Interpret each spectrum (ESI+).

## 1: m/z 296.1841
MAJOR (over 20%): 80.053 89.059 102.070 124.081 133.088 294.147 | MINOR (up to 20%): 79.055 [C6H7+] 86.039 87.045 [C4H7O2+] 90.064 111.073 111.110 115.066 133.966 153.040 164.044 169.065 170.013 174.138 176.124 177.111 211.025 215.031 219.061 221.122 259.053 263.155 283.165
Tentative composition C16H26NO4+. A better scan would help confirm this. (p = 0.58). Elutes at 137 s.

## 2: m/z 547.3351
MAJOR (over 20%): 89.059 [C4H9O2+] 133.086 [C6H13O3+] 177.115 | MINOR (up to 20%): 87.046 88.049 90.065 107.069 131.070 [C6H11O3+] 134.096 157.092 175.096 [C8H15O4+] 178.117 219.126 221.140 [C10H21O5+] 265.167 283.193 309.201 327.204 353.209 441.270 459.283 503.309 [C22H47O12+ (loss of C2H4O)] 503.346 504.317 544.269 547.338 [C24H51O13+ precursor]
Tentatively dodecaethylene glycol, OCCOCCOCCOCCOCCOCCOCCOCCOCCOCCOCCOCCO (C24H50O13, [M+H]+). (p = 0.69). Elutes at 128 s.
Structure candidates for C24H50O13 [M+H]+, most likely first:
dodecaethylene glycol, OCCOCCOCCOCCOCCOCCOCCOCCOCCOCCOCCOCCO 0.69
not listed 0.31

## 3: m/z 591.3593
MAJOR (over 20%): 89.059 [C4H9O2+ (*CCOCCO)] 133.085 [C6H13O3+ (*CCOCCOCCO)] 177.112 [C8H17O4+ (*CCOCCOCCOCCO)] 547.337 [C24H51O13+ (loss of C2H4O)] 548.341 591.366 [C26H55O14+ precursor] | MINOR (up to 20%): 87.045 [C4H7O2+] 107.074 172.955 175.088 200.034 202.014 221.145 222.143 239.016 252.063 277.106 [C15H17O5+] 303.859 336.178 351.186 368.995 463.948 493.180 503.326 514.007 540.192 569.325 588.301
Likely HO-PEG13-OH, OCCOCCOCCOCCOCCOCCOCCOCCOCCOCCOCCOCCOCCO (C26H54O14, [M+H]+). (p = 0.85). Elutes at 132 s.
Structure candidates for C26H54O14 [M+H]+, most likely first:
HO-PEG13-OH, OCCOCCOCCOCCOCCOCCOCCOCCOCCOCCOCCOCCOCCO 0.85
not listed 0.15

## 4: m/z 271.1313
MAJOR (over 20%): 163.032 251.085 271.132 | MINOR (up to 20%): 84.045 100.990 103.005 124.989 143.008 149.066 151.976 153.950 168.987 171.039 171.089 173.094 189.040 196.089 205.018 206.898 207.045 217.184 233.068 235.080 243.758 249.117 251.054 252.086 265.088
Fragments with one fitting formula: 84.045 C4H6NO+. Often a marker: 84.045 (glutamate or glutamine fragment); isomers are possible. Formula: undetermined. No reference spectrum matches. Elutes at 129 s.

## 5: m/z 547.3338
MAJOR (over 20%): 89.059 [C4H9O2+] 133.087 [C6H13O3+] 177.112 [C8H17O4+] | MINOR (up to 20%): 87.044 [C4H7O2+] 90.062 107.070 117.091 134.090 175.097 178.121 179.118 219.117 [C17H15+] 221.140 [C10H21O5+] 235.121 265.166 [C12H25O6+] 309.192 [C14H29O7+] 327.206 371.236 503.311 [C22H47O12+ (loss of C2H4O)] 504.315 547.334 [C24H51O13+ precursor]
Tentatively dodecaethylene glycol, OCCOCCOCCOCCOCCOCCOCCOCCOCCOCCOCCOCCO (C24H50O13, [M+H]+). Class: Organooxygen compounds. (p = 0.70). Elutes at 129 s.
Structure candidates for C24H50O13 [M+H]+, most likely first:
dodecaethylene glycol, OCCOCCOCCOCCOCCOCCOCCOCCOCCOCCOCCOCCO 0.70
not listed 0.30

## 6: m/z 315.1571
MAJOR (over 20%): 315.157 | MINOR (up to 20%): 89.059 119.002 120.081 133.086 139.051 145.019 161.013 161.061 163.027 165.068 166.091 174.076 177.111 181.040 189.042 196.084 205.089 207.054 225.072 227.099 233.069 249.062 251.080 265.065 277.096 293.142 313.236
Fragments with one fitting formula: 120.081 C8H10N+, 89.059 C4H9O2+. Often a marker: 120.081 (phenylalanine immonium), 89.059 (polyethylene glycol unit); isomers are possible. Formula: undetermined. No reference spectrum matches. Elutes at 140 s.

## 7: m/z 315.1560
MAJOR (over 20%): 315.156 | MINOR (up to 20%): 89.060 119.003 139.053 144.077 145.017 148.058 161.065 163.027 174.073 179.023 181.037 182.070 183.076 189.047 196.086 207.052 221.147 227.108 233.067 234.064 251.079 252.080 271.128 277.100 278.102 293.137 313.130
Fragments with one fitting formula: 89.060 C4H9O2+. Often a marker: 89.060 (polyethylene glycol unit); isomers are possible. Tentative formulas, best first: C14H23N2O6+ (58% of fragment height). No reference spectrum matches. Elutes at 139 s.

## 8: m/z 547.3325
MAJOR (over 20%): 89.059 [C4H9O2+ (*CCOCCO)] 133.086 [C6H13O3+ (*CCOCCOCCO)] 177.113 [C8H17O4+ (*CCOCCOCCOCCO)] | MINOR (up to 20%): 87.044 [C4H7O2+] 90.062 107.070 131.070 [C6H11O3+] 134.088 175.095 178.116 221.139 [C10H21O5+ (*CCOCCOCCOCCOCCO)] 265.168 327.200 503.303 547.330 [C24H51O13+ precursor]
Likely dodecaethylene glycol, OCCOCCOCCOCCOCCOCCOCCOCCOCCOCCOCCOCCO (C24H50O13, [M+H]+). (p = 0.71). Elutes at 132 s.
Structure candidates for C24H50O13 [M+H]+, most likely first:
dodecaethylene glycol, OCCOCCOCCOCCOCCOCCOCCOCCOCCOCCOCCOCCO 0.71
not listed 0.29

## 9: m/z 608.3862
MAJOR (over 20%): 89.059 [C4H9O2+ (*CCOCCO)] 133.086 [C6H13O3+ (*CCOCCOCCO)] 177.112 [C8H17O4+ (*CCOCCOCCOCCO)] 221.138 [C10H21O5+ (*CCOCCOCCOCCOCCO)] 591.360 [C26H55O14+ (loss of NH3)] 592.362 608.385 [C26H58NO14+ precursor] | MINOR (up to 20%): 87.045 [C4H7O2+] 90.062 103.038 [C4H7O3+] 107.070 [C4H11O3+ (*OCCOCCO)] 117.089 131.071 [C6H11O3+] 132.075 147.064 [C6H11O4+] 175.096 [C8H15O4+] 265.166 [C12H25O6+ (*CCOCCOCCOCCOCCOCCO)] 283.183 309.190 [C14H29O7+ (*CCOCCOCCOCCOCCOCCOCCO)] 327.201 [C14H31O8+ (*OCCOCCOCCOCCOCCOCCOCCO)] 353.221 371.235 397.246 459.280 [C20H43O11+ (*OCCOCCOCCOCCOCCOCCOCCOCCOCCOCCO)] 503.308 [C22H47O12+ (*OCCOCCOCCOCCOCCOCCOCCOCCOCCOCCOCCO)] 547.334 [C24H51O13+ (*OCCOCCOCCOCCOCCOCCOCCOCCOCCOCCOCCOCCO)] 591.295 605.272
Likely HO-PEG13-OH, OCCOCCOCCOCCOCCOCCOCCOCCOCCOCCOCCOCCOCCO (C26H54O14, [M+NH4]+). (p = 0.86). Elutes at 137 s.
Structure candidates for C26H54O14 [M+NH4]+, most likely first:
HO-PEG13-OH, OCCOCCOCCOCCOCCOCCOCCOCCOCCOCCOCCOCCOCCO 0.86
not listed 0.14

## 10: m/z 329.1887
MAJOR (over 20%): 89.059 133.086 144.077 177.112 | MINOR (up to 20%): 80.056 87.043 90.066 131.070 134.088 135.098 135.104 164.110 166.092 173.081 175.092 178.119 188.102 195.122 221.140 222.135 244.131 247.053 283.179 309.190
Fragments with one fitting formula: 89.059 C4H9O2+, 87.043 C4H7O2+. Often a marker: 89.059 (polyethylene glycol unit); isomers are possible. Formula: undetermined. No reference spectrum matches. Elutes at 143 s.

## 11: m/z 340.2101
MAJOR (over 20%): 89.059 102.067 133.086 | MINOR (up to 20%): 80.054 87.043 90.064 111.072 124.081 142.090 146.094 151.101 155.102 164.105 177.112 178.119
Fragments with one fitting formula: 89.059 C4H9O2+, 87.043 C4H7O2+. Often a marker: 89.059 (polyethylene glycol unit); isomers are possible. Tentative formulas, best first: C18H30NO5+ (66% of fragment height). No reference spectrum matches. Elutes at 146 s.

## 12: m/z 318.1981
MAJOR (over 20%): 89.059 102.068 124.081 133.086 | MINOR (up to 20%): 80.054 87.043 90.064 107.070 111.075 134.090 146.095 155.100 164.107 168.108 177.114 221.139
Fragments with one fitting formula: 107.070 C4H11O3+, 89.059 C4H9O2+, 87.043 C4H7O2+. Often a marker: 89.059 (polyethylene glycol unit); isomers are possible. Formula: undetermined. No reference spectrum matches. Elutes at 142 s.

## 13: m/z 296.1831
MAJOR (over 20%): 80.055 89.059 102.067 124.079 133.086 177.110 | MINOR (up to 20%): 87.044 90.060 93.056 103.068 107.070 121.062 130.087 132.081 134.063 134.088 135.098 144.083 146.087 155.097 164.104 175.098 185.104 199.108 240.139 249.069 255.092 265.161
Fragments with one fitting formula: 107.070 C4H11O3+, 89.059 C4H9O2+, 87.044 C4H7O2+. Often a marker: 89.059 (polyethylene glycol unit); isomers are possible. Formula: undetermined. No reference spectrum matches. Elutes at 139 s.

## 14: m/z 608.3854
MAJOR (over 20%): 89.059 [C4H9O2+ (*CCOCCO)] 133.086 [C6H13O3+ (*CCOCCOCCO)] 177.112 [C8H17O4+ (*CCOCCOCCOCCO)] 591.359 [C26H55O14+ (loss of NH3)] 592.362 608.383 [C26H58NO14+ precursor] | MINOR (up to 20%): 87.044 [C4H7O2+] 90.060 103.036 107.069 [C4H11O3+ (*OCCOCCO)] 131.072 [C6H11O3+] 175.098 [C8H15O4+] 178.117 221.137 [C10H21O5+ (*CCOCCOCCOCCOCCO)] 265.165 [C12H25O6+ (*CCOCCOCCOCCOCCOCCO)] 309.197 311.199 [C21H27O2+] 327.208 353.211 371.228 [C16H35O9+ (*OCCOCCOCCOCCOCCOCCOCCOCCO)] 397.237 415.253 [C18H39O10+ (*OCCOCCOCCOCCOCCOCCOCCOCCOCCO)] 441.268 529.319 [C24H49O12+ (*CCOCCOCCOCCOCCOCCOCCOCCOCCOCCOCCOCCO)] 547.338 [C24H51O13+ (*OCCOCCOCCOCCOCCOCCOCCOCCOCCOCCOCCOCCO)] 548.347 593.361 605.272
Likely HO-PEG13-OH, OCCOCCOCCOCCOCCOCCOCCOCCOCCOCCOCCOCCOCCO (C26H54O14, [M+NH4]+). (p = 0.85). Elutes at 136 s.
Structure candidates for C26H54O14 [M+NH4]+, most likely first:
HO-PEG13-OH, OCCOCCOCCOCCOCCOCCOCCOCCOCCOCCOCCOCCOCCO 0.85
not listed 0.15

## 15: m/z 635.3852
MAJOR (over 20%): 89.059 [C4H9O2+ (*CCOCCO)] 133.086 [C6H13O3+ (*CCOCCOCCO)] 177.113 [C8H17O4+ (*CCOCCOCCOCCO)] | MINOR (up to 20%): 87.044 [C4H7O2+] 90.063 107.070 117.091 131.071 [C6H11O3+] 134.089 175.099 178.117 219.125 221.139 [C10H21O5+ (*CCOCCOCCOCCOCCO)] 265.165 [C12H25O6+ (*CCOCCOCCOCCOCCOCCO)] 283.177 309.191 [C14H29O7+ (*CCOCCOCCOCCOCCOCCOCCO)] 327.201 353.219 591.359 635.384 [C28H59O15+ precursor]
Likely HO-PEG14-OH, OCCOCCOCCOCCOCCOCCOCCOCCOCCOCCOCCOCCOCCOCCO (C28H58O15, [M+H]+). (p = 0.81). Elutes at 142 s.
Structure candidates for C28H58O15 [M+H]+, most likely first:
HO-PEG14-OH, OCCOCCOCCOCCOCCOCCOCCOCCOCCOCCOCCOCCOCCOCCO 0.81
not listed 0.19

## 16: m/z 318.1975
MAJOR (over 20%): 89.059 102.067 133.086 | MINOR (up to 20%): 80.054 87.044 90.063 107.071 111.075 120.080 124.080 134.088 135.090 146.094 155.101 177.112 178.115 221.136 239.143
Fragments with one fitting formula: 89.059 C4H9O2+, 87.044 C4H7O2+. Often a marker: 89.059 (polyethylene glycol unit); isomers are possible. Formula: undetermined. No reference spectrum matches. Elutes at 144 s.

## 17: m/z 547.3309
MAJOR (over 20%): 89.059 [C4H9O2+ (*CCOCCO)] 133.086 [C6H13O3+ (*CCOCCOCCO)] 177.112 [C8H17O4+ (*CCOCCOCCOCCO)] | MINOR (up to 20%): 87.044 [C4H7O2+] 107.070 [C4H11O3+ (*OCCOCCO)] 117.091 131.072 134.090 175.094 178.118 221.138 [C10H21O5+ (*CCOCCOCCOCCOCCO)] 265.165 309.191 459.284 503.301 504.312 547.329 [C24H51O13+ precursor]
Likely dodecaethylene glycol, OCCOCCOCCOCCOCCOCCOCCOCCOCCOCCOCCOCCO (C24H50O13, [M+H]+). (p = 0.71). Elutes at 130 s.
Structure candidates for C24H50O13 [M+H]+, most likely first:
dodecaethylene glycol, OCCOCCOCCOCCOCCOCCOCCOCCOCCOCCOCCOCCO 0.71
not listed 0.29

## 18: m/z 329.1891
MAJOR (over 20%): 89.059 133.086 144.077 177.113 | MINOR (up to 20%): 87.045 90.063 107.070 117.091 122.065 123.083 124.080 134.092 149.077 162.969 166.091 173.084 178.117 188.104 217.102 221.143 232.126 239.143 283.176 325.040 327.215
Fragments with one fitting formula: 89.059 C4H9O2+, 87.045 C4H7O2+. Often a marker: 89.059 (polyethylene glycol unit); isomers are possible. Formula: undetermined. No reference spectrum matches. Elutes at 142 s.

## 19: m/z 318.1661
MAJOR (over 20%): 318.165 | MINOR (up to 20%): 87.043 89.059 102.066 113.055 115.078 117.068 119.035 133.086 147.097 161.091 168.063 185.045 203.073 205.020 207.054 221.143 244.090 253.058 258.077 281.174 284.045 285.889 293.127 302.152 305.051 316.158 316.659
Fragments with one fitting formula: 161.091 C6H13N2O3+, 89.059 C4H9O2+, 87.043 C4H7O2+. Often a marker: 89.059 (polyethylene glycol unit); isomers are possible. Formula: undetermined. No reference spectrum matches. Elutes at 138 s.

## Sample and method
Sample origin: Homo sapiens
MS platform: maXis
Method: maXis QTOF LC-MS
Dataset: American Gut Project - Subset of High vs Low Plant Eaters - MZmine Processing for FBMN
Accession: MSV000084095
